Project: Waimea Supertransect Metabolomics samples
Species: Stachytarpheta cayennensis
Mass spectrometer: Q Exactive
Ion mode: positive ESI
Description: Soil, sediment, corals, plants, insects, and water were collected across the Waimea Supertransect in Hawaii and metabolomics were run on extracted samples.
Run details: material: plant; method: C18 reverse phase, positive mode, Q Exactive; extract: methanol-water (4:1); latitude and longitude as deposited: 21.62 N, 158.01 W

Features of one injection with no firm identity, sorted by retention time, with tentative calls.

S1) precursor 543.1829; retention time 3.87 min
(543.1823, 100) = C26H32NaO11+ precursor; (283.1514, 10) = C13H24NaO5+; (381.1154, 10) = C16H22NaO9+ (loss of C10H10O2); (363.2504, 2); (379.1010, 2); (163.0754, 2) = C10H11O2+;
(321.0926, 1); (333.2412, 1); (291.0833, 1) = C13H16NaO6+; (91.0546, 1) = C7H7+; (95.0498, 1) = C6H7O+; (344.0565, 1);
(231.8773, 1); (81.0710, 1)
Which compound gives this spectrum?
Best ion formula, uncertain: C26H32NaO11+.

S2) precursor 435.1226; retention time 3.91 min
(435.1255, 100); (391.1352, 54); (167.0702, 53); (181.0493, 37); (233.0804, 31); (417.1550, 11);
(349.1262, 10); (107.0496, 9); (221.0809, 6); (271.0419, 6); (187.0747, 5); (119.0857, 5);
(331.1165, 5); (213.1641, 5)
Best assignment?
By mass alone: 119.0857 C9H11+, 107.0496 C7H7O+. No formula scored well. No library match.

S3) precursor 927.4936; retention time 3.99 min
(85.0289, 100) = C4H5O2+; (405.3151, 30) = C29H41O+; (451.3205, 30) = C30H43O3+; (469.3338, 30); (129.0550, 26) = C6H9O3+; (201.1641, 22) = C15H21+;
(189.1639, 21) = C14H21+; (203.1794, 21) = C15H23+; (97.0289, 21) = C5H5O2+; (121.1009, 18) = C9H13+; (237.1637, 18) = C18H21+; (115.0394, 17) = C5H7O3+;
(111.0442, 17) = C6H7O2+; (217.1583, 17) = C15H21O+
Best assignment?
C47H75O18+; most likely C47H74O18 as [M+H]+. No structure assigned.
